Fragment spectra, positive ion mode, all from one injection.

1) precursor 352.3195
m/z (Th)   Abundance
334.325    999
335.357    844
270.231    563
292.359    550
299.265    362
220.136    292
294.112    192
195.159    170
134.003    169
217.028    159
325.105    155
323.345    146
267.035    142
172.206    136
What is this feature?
Tentative composition C20H43NNaO2+. This ion alone may not settle the call. Much of the strong signal is not assigned to this ion. It comes off at 30.8 min.

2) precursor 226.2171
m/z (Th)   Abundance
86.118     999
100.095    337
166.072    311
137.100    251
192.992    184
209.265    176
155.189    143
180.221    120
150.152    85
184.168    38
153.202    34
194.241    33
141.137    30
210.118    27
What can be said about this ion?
Tentative composition C14H28NO+. This scan alone may not settle the call. Much of the strong signal is not assigned to this ion. It comes off at 30.8 min.

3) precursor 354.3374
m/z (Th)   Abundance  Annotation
312.326    999        C20H42NO+ (loss of C2H2O)
272.144    367
294.338    218
269.143    202
281.318    136
296.223    96
286.342    83
204.226    77
103.136    60
310.219    60
144.076    52
308.204    52
228.251    50
266.276    40
Annotation?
Tentative composition C22H44NO2+. It comes off at 30.8 min.

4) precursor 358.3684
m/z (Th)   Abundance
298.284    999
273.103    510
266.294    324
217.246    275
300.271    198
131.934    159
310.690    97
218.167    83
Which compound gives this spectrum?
Tentative composition C22H48NO2+. It comes off at 30.8 min.

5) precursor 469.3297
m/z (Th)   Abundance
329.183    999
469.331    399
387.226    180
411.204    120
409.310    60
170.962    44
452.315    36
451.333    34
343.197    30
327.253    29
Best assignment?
Tentative composition C28H46NaO4+. This scan alone may not settle the call. Much of the strong signal is not assigned to this ion. It comes off at 30.9 min.

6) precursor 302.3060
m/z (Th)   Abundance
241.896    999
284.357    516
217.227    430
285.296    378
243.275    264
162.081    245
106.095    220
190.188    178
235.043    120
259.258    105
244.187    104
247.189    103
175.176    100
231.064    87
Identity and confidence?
Tentative composition C18H40NO2+. Much of the strong signal is not assigned to this ion. It comes off at 30.9 min.

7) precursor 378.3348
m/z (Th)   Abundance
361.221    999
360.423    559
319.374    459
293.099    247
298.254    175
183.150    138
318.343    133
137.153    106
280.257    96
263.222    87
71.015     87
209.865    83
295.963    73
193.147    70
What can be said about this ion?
Tentative composition C22H45NNaO2+. This ion alone may not settle the call. Much of the strong signal is not assigned to this ion. It comes off at 30.9 min.

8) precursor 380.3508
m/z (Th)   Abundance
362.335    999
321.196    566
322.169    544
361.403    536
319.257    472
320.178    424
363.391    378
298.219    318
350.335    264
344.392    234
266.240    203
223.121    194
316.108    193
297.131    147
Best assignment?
Tentative composition C22H47NNaO2+. This ion alone may not settle the call. Much of the strong signal is not assigned to this ion. It comes off at 30.9 min.

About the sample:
Species: Homo sapiens
MS platform: LTQ Orbitrap Velos
Sample: material: cells; strain: HEK293T; time: 48 h
Title: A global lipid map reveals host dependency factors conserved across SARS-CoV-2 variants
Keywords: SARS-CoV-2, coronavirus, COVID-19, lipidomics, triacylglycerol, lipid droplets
